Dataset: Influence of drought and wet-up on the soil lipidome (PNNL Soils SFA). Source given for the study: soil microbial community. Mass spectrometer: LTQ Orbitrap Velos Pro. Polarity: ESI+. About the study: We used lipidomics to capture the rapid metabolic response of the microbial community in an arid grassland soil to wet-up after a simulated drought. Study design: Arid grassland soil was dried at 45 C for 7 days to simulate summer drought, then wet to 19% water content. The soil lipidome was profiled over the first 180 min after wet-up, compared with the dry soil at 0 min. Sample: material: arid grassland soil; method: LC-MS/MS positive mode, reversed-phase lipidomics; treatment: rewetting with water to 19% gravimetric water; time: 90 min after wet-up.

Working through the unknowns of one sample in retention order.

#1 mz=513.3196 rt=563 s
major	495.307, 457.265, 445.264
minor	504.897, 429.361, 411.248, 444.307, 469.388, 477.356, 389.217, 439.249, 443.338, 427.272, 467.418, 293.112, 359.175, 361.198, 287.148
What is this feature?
Ion formula probably C31H45O6+. Much of the strong signal is not assigned to this ion.

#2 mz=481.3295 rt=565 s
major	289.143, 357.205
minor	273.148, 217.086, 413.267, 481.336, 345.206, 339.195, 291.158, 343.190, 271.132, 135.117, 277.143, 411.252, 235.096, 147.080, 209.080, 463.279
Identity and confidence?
Tentative formulas, best first: C31H45O4+ (97% of fragment height). Top candidate: [M+H]+ of C31H44O4. If C31H45O4+: peaks explained: 413.267 C26H37O4+, 357.205 C22H29O4+, 345.206 C21H29O4+, 343.190 C21H27O4+, 339.195 C22H27O3+, 291.158 C17H23O4+, 289.143 C17H21O4+, 273.148 C17H21O3+, 271.132 C17H19O3+, 217.086 C13H13O3+. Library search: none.

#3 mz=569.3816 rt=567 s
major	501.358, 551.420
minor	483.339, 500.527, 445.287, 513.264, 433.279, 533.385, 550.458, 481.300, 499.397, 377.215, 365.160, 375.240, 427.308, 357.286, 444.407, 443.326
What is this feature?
The ion is C35H53O6+. A better scan would help confirm this. Much of the strong signal is not assigned to this ion.

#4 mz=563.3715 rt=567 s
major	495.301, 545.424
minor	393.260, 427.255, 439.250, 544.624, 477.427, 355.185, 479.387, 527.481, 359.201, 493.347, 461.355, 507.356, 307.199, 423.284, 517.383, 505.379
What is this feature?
Ion formula probably C36H51O5+. Another ion of the same compound would help confirm this. Much of the strong signal is not assigned to this ion.

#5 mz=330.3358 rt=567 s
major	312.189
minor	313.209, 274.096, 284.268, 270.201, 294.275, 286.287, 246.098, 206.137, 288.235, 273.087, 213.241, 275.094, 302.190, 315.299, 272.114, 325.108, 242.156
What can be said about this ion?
Ion formula probably C20H44NO2+.

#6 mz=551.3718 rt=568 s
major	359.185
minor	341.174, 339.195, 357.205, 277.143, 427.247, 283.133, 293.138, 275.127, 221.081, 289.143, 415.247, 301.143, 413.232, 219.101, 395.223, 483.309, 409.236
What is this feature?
Ion C35H51O5+, likely [M+H]+ of C35H50O5; structure open. Class: Prenol lipids.
Peak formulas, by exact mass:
- 427.247 C26H35O5+
- 415.247 C25H35O5+
- 413.232 C25H33O5+
- 359.185 C21H27O5+
- 357.205 C22H29O4+
- 341.174 C21H25O4+
- 339.195 C22H27O3+
- 301.143 C18H21O4+
- 293.138 C16H21O5+
- 289.143 C17H21O4+
- 283.133 C18H19O3+
- 277.143 C16H21O4+
- 275.127 C16H19O4+
- 221.081 C12H13O4+
- 219.101 C13H15O3+

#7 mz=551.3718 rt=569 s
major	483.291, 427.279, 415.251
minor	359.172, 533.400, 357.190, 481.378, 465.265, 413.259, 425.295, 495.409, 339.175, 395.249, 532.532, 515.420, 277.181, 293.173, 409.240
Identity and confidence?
Ion formula probably C35H51O5+. A better scan would help confirm this. Much of the strong signal is not assigned to this ion.

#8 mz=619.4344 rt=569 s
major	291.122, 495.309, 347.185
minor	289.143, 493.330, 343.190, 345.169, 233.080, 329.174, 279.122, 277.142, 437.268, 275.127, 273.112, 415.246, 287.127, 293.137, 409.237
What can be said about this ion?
Tentative formulas, best first: C40H59O5+ (100% of fragment height). Top candidate: [M+H]+ of C40H58O5. If C40H59O5+: fragment formulas: 495.309 C31H43O5+, 493.330 C32H45O4+, 347.185 C20H27O5+, 345.169 C20H25O5+, 343.190 C21H27O4+, 329.174 C20H25O4+, 291.122 C16H19O5+, 289.143 C17H21O4+, 233.080 C13H13O4+. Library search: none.

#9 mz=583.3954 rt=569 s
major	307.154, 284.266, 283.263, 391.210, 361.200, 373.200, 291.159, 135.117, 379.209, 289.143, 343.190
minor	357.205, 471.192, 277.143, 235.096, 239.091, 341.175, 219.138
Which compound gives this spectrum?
Ion formula probably C36H55O6+.
Peak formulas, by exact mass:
- 391.210 C22H31O6+
- 379.209 C21H31O6+
- 373.200 C22H29O5+
- 361.200 C21H29O5+
- 357.205 C22H29O4+
- 343.190 C21H27O4+
- 341.175 C21H25O4+
- 307.154 C17H23O5+
- 291.159 C17H23O4+
- 289.143 C17H21O4+
- 283.263 C18H35O2+
- 277.143 C16H21O4+
- 239.091 C12H15O5+
- 235.096 C13H15O4+
- 219.138 C14H19O2+
- 135.117 C10H15+

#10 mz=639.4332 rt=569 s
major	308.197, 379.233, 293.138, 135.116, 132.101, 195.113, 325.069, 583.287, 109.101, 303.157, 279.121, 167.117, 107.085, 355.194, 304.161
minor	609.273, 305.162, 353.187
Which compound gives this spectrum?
Low-mass fragments fit 167.117 C9H15N2O+, 135.116 C10H15+, 132.101 C6H14NO2+, 109.101 C8H13+, 107.085 C8H11+. Tentative formulas, best first: C31H64N2O9P+ (87% of fragment height). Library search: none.

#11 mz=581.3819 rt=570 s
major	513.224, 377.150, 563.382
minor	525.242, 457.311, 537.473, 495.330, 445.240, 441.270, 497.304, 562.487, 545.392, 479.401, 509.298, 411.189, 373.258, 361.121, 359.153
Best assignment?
Ion formula probably C36H53O6+. A better scan would help confirm this. Much of the strong signal is not assigned to this ion.

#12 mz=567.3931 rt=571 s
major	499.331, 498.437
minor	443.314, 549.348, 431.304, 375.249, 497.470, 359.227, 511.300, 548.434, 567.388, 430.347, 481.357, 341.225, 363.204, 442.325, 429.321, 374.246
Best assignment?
Ion formula probably C36H53O5+. What was isolated is the M+2 isotope of that ion.

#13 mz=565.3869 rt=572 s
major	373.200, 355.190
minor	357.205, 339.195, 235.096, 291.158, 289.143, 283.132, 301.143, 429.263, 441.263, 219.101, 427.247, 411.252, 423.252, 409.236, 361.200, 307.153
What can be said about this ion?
Ion formula probably C36H53O5+. Class: Prenol lipids.
Peak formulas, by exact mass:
- 441.263 C27H37O5+
- 429.263 C26H37O5+
- 427.247 C26H35O5+
- 373.200 C22H29O5+
- 357.205 C22H29O4+
- 355.190 C22H27O4+
- 339.195 C22H27O3+
- 301.143 C18H21O4+
- 291.158 C17H23O4+
- 289.143 C17H21O4+
- 283.132 C18H19O3+
- 235.096 C13H15O4+
- 219.101 C13H15O3+

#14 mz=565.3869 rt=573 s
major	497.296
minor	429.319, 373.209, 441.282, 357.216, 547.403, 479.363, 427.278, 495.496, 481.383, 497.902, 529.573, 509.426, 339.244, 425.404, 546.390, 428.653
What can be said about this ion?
Ion formula probably C36H53O5+. A better scan would help confirm this. Much of the strong signal is not assigned to this ion.

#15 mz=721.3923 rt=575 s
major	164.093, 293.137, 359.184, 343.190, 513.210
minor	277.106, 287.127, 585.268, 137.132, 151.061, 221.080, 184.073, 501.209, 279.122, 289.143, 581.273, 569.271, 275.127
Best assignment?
Low-mass fragments fit 164.093 C7H10N5+, 151.061 C6H7N4O+, 137.132 C10H17+. No confident formula. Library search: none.

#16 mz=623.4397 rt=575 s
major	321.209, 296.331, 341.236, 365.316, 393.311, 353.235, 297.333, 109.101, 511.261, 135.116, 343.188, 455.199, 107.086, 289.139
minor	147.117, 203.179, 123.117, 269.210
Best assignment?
Ion formula probably C38H59N2O5+. A better scan would help confirm this.
Peak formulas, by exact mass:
- 393.311 C23H41N2O3+
- 365.316 C22H41N2O2+
- 353.235 C23H31NO2+•
- 343.188 C21H27O4+
- 321.209 C22H27NO+•
- 296.331 C20H42N+
- 269.210 C16H29O3+
- 203.179 C15H23+
- 147.117 C11H15+
- 135.116 C10H15+
- 123.117 C9H15+
- 109.101 C8H13+
- 107.086 C8H11+

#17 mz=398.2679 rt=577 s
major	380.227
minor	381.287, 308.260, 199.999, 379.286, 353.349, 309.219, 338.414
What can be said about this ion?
The ion is C25H36NO3+. A better scan would help confirm this. Much of the strong signal is not assigned to this ion.

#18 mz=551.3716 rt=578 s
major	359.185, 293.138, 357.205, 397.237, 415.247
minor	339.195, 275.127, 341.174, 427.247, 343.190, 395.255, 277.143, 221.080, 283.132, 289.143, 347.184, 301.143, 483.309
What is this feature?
Ion formula probably C35H51O5+. Class: Prenol lipids.
Peak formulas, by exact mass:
- 483.309 C30H43O5+
- 427.247 C26H35O5+
- 415.247 C25H35O5+
- 397.237 C25H33O4+
- 395.255 C26H35O3+
- 359.185 C21H27O5+
- 357.205 C22H29O4+
- 347.184 C20H27O5+
- 343.190 C21H27O4+
- 341.174 C21H25O4+
- 339.195 C22H27O3+
- 301.143 C18H21O4+
- 293.138 C16H21O5+
- 289.143 C17H21O4+
- 283.132 C18H19O3+
- 277.143 C16H21O4+
- 275.127 C16H19O4+
- 221.080 C12H13O4+

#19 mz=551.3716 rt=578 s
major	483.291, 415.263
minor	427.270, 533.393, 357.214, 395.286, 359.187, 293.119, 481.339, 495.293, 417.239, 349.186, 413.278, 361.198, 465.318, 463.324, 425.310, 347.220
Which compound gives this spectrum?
Ion formula probably C35H51O5+. A better scan would help confirm this. Much of the strong signal is not assigned to this ion.

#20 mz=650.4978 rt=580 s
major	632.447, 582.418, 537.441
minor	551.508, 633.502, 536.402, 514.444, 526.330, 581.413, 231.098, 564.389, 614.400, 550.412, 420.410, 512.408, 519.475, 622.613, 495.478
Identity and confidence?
Ion formula probably C38H68NO7+. A better scan would help confirm this.

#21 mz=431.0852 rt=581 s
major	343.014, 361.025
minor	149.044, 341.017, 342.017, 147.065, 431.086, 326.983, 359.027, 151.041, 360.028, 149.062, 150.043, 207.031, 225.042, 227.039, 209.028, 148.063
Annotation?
Reads as metal adduct ion.

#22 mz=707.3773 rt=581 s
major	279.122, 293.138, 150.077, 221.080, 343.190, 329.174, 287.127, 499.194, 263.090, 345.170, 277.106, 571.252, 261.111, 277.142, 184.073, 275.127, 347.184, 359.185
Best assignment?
Low-mass fragments fit 150.077 C6H8N5+. No confident formula. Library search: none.

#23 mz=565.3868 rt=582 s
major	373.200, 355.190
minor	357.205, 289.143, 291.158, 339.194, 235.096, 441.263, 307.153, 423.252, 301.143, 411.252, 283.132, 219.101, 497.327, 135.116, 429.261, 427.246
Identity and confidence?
Ion formula probably C36H53O5+. Class: Prenol lipids.
Peak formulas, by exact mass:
- 497.327 C31H45O5+
- 441.263 C27H37O5+
- 429.261 C26H37O5+
- 427.246 C26H35O5+
- 423.252 C27H35O4+
- 411.252 C26H35O4+
- 373.200 C22H29O5+
- 357.205 C22H29O4+
- 355.190 C22H27O4+
- 339.194 C22H27O3+
- 307.153 C17H23O5+
- 301.143 C18H21O4+
- 291.158 C17H23O4+
- 289.143 C17H21O4+
- 283.132 C18H19O3+
- 235.096 C13H15O4+
- 219.101 C13H15O3+
- 135.116 C10H15+

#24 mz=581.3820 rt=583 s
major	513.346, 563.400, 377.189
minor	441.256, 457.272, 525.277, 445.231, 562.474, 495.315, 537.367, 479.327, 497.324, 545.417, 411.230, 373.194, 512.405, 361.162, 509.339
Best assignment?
Ion formula probably C36H53O6+. A better scan would help confirm this. Much of the strong signal is not assigned to this ion.

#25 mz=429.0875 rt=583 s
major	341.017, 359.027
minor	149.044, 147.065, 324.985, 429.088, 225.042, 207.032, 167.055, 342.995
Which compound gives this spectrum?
Reads as siloxane background ion.
